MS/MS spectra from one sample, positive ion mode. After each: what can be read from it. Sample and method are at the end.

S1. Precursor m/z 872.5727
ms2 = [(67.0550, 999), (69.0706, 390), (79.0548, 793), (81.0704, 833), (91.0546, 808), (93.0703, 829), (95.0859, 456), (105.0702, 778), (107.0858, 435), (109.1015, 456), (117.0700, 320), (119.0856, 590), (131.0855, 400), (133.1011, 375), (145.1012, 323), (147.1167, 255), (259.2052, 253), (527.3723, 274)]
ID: Fragments with one fitting formula: 105.0702 C8H9+, 93.0703 C7H9+, 91.0546 C7H7+, 81.0704 C6H9+, 79.0548 C6H7+. Often a marker: 91.0546 (benzyl or tropylium); isomers are possible. No confident formula. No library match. Energy setting: 27.5.

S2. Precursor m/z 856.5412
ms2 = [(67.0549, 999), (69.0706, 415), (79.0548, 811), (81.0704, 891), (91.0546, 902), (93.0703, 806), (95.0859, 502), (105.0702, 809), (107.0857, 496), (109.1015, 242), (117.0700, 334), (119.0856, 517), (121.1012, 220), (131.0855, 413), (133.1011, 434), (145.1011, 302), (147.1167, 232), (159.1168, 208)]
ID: Fragments with one fitting formula: 105.0702 C8H9+, 93.0703 C7H9+, 91.0546 C7H7+, 81.0704 C6H9+, 79.0548 C6H7+. Often a marker: 91.0546 (benzyl or tropylium); isomers are possible. No confident formula. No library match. Energy setting: 27.5.

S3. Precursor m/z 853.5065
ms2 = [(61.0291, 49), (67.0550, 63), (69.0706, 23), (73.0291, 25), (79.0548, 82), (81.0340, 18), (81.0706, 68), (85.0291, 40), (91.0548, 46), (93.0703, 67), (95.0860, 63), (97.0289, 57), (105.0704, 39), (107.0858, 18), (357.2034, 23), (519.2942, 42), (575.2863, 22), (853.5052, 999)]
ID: Fragments with one fitting formula: 97.0289 C5H5O2+, 95.0860 C7H11+, 93.0703 C7H9+, 91.0548 C7H7+, 79.0548 C6H7+. Often a marker: 91.0548 (benzyl or tropylium); isomers are possible. No confident formula. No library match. Energy setting: 27.5.

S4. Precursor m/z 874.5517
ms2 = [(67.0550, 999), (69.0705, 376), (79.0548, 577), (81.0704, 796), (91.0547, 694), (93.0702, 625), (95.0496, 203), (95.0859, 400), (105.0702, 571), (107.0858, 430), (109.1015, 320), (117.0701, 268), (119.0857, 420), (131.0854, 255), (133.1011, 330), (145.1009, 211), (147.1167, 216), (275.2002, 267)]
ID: Fragments with one fitting formula: 105.0702 C8H9+, 93.0702 C7H9+, 91.0547 C7H7+, 81.0704 C6H9+, 79.0548 C6H7+. Often a marker: 91.0547 (benzyl or tropylium); isomers are possible. No confident formula. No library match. Energy setting: 27.5.

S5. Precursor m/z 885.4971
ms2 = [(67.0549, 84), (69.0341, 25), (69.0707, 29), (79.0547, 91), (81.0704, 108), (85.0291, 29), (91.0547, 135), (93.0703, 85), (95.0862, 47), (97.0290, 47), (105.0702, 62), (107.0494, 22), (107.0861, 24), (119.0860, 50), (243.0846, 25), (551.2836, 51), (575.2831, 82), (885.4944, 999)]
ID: Fragments with one fitting formula: 105.0702 C8H9+, 93.0703 C7H9+, 91.0547 C7H7+, 81.0704 C6H9+, 79.0547 C6H7+. Often a marker: 91.0547 (benzyl or tropylium); isomers are possible. No confident formula. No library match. Energy setting: 27.5.

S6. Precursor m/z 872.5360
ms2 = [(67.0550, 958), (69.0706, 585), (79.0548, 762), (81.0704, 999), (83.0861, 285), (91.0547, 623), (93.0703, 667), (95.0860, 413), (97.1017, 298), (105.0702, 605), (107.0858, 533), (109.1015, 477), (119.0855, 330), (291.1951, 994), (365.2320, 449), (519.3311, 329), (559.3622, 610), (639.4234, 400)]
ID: Fragments with one fitting formula: 105.0702 C8H9+, 93.0703 C7H9+, 91.0547 C7H7+, 81.0704 C6H9+, 79.0548 C6H7+. Often a marker: 91.0547 (benzyl or tropylium); isomers are possible. No confident formula. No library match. Energy setting: 27.5.

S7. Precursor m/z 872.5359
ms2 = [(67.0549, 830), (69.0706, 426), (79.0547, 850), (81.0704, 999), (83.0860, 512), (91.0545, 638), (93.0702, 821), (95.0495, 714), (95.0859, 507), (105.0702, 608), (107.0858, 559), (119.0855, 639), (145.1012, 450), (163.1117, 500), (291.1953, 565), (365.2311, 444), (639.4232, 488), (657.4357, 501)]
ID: Fragments with one fitting formula: 119.0855 C9H11+, 95.0495 C6H7O+, 93.0702 C7H9+, 81.0704 C6H9+, 79.0547 C6H7+. No confident formula. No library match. Energy setting: 27.5.

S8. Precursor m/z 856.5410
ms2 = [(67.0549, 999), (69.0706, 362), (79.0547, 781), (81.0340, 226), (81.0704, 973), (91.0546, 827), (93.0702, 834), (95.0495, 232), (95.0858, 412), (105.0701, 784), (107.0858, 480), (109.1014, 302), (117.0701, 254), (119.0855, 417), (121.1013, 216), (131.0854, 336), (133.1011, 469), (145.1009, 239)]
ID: Fragments with one fitting formula: 105.0701 C8H9+, 93.0702 C7H9+, 91.0546 C7H7+, 81.0704 C6H9+, 79.0547 C6H7+. Often a marker: 91.0546 (benzyl or tropylium); isomers are possible. No confident formula. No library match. Energy setting: 27.5.

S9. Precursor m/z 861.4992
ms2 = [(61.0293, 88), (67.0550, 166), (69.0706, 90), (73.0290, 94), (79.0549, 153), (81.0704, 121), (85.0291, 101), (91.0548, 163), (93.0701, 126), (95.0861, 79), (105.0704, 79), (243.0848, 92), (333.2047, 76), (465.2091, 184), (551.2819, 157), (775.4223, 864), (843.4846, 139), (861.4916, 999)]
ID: Fragments with one fitting formula: 105.0704 C8H9+, 95.0861 C7H11+, 93.0701 C7H9+, 91.0548 C7H7+, 81.0704 C6H9+. Often a marker: 91.0548 (benzyl or tropylium); isomers are possible. No confident formula. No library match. Energy setting: 27.5.

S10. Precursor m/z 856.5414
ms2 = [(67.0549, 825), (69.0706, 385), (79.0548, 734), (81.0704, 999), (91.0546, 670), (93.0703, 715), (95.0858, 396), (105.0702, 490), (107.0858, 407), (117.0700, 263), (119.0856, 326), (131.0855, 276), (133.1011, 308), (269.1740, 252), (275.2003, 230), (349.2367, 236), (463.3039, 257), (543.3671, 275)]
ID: Fragments with one fitting formula: 105.0702 C8H9+, 93.0703 C7H9+, 91.0546 C7H7+, 81.0704 C6H9+, 79.0548 C6H7+. Often a marker: 91.0546 (benzyl or tropylium); isomers are possible. No confident formula. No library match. Energy setting: 27.5.

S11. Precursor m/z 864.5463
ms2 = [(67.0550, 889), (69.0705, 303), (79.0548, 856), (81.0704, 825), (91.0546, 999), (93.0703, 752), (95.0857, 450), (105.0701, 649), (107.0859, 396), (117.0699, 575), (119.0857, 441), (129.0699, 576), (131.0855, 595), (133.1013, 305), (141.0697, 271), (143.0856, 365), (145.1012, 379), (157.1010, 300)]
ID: Fragments with one fitting formula: 105.0701 C8H9+, 93.0703 C7H9+, 91.0546 C7H7+, 81.0704 C6H9+, 79.0548 C6H7+. Often a marker: 91.0546 (benzyl or tropylium); isomers are possible. No confident formula. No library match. Energy setting: 27.5.

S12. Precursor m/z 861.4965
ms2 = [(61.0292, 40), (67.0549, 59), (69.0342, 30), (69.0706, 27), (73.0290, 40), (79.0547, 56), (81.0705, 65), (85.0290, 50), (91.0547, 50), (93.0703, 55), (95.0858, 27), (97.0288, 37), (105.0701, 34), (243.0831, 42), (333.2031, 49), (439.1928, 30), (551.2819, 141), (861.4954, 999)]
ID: Fragments with one fitting formula: 93.0703 C7H9+, 91.0547 C7H7+, 85.0290 C4H5O2+, 81.0705 C6H9+, 79.0547 C6H7+. Often a marker: 91.0547 (benzyl or tropylium); isomers are possible. No confident formula. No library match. Energy setting: 27.5.

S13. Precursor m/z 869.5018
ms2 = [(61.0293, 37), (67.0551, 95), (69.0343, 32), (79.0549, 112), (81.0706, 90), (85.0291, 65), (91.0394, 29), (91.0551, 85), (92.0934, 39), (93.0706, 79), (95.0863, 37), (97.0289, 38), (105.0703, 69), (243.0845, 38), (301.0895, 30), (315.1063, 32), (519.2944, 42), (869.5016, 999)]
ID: Fragments with one fitting formula: 105.0703 C8H9+, 97.0289 C5H5O2+, 91.0394 C3H7O3+. No confident formula. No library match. Energy setting: 27.5.

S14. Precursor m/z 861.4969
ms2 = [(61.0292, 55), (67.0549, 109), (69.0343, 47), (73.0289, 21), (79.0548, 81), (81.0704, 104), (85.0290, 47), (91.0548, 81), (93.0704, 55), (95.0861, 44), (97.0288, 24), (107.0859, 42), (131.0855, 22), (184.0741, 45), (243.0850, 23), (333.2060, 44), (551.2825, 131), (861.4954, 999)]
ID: Fragments with one fitting formula: 93.0704 C7H9+, 91.0548 C7H7+, 85.0290 C4H5O2+, 81.0704 C6H9+, 79.0548 C6H7+. Often a marker: 91.0548 (benzyl or tropylium); isomers are possible. No confident formula. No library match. Energy setting: 27.5.

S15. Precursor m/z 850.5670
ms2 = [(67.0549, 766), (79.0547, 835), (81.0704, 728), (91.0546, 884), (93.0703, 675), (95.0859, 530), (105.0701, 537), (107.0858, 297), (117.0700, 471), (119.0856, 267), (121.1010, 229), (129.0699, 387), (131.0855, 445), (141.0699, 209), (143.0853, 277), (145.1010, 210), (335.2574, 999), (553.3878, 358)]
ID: Fragments with one fitting formula: 105.0701 C8H9+, 93.0703 C7H9+, 91.0546 C7H7+, 81.0704 C6H9+, 79.0547 C6H7+. Often a marker: 91.0546 (benzyl or tropylium); isomers are possible. No confident formula. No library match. Energy setting: 27.5.

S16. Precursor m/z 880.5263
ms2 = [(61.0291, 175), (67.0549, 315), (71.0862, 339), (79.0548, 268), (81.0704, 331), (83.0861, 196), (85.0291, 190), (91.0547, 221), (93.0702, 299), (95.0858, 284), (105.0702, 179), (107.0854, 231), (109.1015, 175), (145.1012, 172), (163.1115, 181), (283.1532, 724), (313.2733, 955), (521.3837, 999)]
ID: Fragments: 521.3837 C31H53O6+, 313.2733 C19H37O3+, 71.0862 C5H11+. C43H78NO17+; most likely C43H74O17 as [M+NH4]+. No structure assigned. Energy setting: 27.5.

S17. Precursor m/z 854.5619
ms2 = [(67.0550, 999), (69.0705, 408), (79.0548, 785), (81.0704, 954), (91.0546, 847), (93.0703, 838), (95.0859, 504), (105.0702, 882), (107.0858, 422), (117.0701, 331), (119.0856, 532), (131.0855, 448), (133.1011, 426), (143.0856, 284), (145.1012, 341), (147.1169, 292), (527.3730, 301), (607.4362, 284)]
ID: Fragments with one fitting formula: 105.0702 C8H9+, 93.0703 C7H9+, 91.0546 C7H7+, 81.0704 C6H9+, 79.0548 C6H7+. Often a marker: 91.0546 (benzyl or tropylium); isomers are possible. No confident formula. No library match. Energy setting: 27.5.

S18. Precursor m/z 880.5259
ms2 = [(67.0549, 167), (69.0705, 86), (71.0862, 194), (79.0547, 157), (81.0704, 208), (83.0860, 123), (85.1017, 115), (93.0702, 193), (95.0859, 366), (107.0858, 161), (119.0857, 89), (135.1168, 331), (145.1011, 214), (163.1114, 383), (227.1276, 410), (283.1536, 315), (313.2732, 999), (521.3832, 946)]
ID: C43H78NO17+; most likely C43H74O17 as [M+NH4]+. No structure assigned. Energy setting: 27.5.

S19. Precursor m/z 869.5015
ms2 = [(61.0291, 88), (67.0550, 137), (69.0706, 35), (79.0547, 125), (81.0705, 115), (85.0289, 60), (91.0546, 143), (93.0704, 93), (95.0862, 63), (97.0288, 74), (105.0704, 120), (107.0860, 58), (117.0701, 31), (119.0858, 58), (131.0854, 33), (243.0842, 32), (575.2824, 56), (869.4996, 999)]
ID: Fragments with one fitting formula: 105.0704 C8H9+, 93.0704 C7H9+, 91.0546 C7H7+, 81.0705 C6H9+, 79.0547 C6H7+. Often a marker: 91.0546 (benzyl or tropylium); isomers are possible. No confident formula. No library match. Energy setting: 27.5.

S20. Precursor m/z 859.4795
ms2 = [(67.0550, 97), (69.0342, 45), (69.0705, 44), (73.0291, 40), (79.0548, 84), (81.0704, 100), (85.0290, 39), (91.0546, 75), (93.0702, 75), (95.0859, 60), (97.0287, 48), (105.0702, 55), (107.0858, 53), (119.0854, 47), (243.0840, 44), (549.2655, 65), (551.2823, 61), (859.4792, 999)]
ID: Main product ions: 91.0546 C7H7+, 81.0704 C6H9+, 79.0548 C6H7+, 67.0550 C5H7+. Tentative composition C45H72NaO14+. Energy setting: 27.5.

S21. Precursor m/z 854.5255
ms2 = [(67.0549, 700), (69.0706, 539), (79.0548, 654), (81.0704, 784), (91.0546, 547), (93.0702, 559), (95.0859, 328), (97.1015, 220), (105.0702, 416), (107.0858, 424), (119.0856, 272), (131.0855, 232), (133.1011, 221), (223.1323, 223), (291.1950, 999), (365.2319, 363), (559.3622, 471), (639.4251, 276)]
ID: Fragments with one fitting formula: 107.0858 C8H11+, 93.0702 C7H9+, 91.0546 C7H7+, 81.0704 C6H9+, 79.0548 C6H7+. Often a marker: 91.0546 (benzyl or tropylium); isomers are possible. No confident formula. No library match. Energy setting: 27.5.

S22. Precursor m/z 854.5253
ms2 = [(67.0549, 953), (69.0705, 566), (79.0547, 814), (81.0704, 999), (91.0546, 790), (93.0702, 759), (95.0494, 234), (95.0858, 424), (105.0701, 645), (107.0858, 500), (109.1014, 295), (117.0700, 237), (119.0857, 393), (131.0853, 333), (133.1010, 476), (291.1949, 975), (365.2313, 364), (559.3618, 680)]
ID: Fragments with one fitting formula: 105.0701 C8H9+, 93.0702 C7H9+, 91.0546 C7H7+, 81.0704 C6H9+, 79.0547 C6H7+. Often a marker: 91.0546 (benzyl or tropylium); isomers are possible. No confident formula. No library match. Energy setting: 27.5.

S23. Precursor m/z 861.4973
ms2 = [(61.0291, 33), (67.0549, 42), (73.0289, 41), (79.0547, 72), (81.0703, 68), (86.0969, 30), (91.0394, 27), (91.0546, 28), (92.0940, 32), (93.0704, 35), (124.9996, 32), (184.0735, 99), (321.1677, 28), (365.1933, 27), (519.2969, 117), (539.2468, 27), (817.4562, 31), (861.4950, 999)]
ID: Fragments with one fitting formula: 93.0704 C7H9+, 86.0969 C5H12N+, 81.0703 C6H9+, 79.0547 C6H7+, 73.0289 C3H5O2+. No confident formula. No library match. Energy setting: 27.5.

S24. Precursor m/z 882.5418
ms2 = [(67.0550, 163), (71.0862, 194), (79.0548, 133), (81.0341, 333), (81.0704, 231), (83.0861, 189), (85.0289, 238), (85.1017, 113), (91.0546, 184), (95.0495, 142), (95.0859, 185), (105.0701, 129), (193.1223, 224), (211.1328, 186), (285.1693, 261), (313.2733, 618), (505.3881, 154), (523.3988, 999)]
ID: Fragment formulas: 523.3988 C31H55O6+, 313.2733 C19H37O3+. C43H80NO17+; most likely C43H76O17 as [M+NH4]+. No structure assigned. Energy setting: 27.5.

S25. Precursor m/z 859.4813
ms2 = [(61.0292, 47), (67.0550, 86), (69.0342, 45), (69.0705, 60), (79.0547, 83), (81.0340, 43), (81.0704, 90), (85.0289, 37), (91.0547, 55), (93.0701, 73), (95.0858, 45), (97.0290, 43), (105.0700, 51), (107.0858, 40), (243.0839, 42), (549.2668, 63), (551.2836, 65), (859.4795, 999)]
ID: Fragment formulas: 81.0704 C6H9+, 67.0550 C5H7+. Tentative composition C45H72NaO14+. Energy setting: 27.5.

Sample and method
Source given for the study: Alsophila spinulosa
MS platform: Q Exactive
Data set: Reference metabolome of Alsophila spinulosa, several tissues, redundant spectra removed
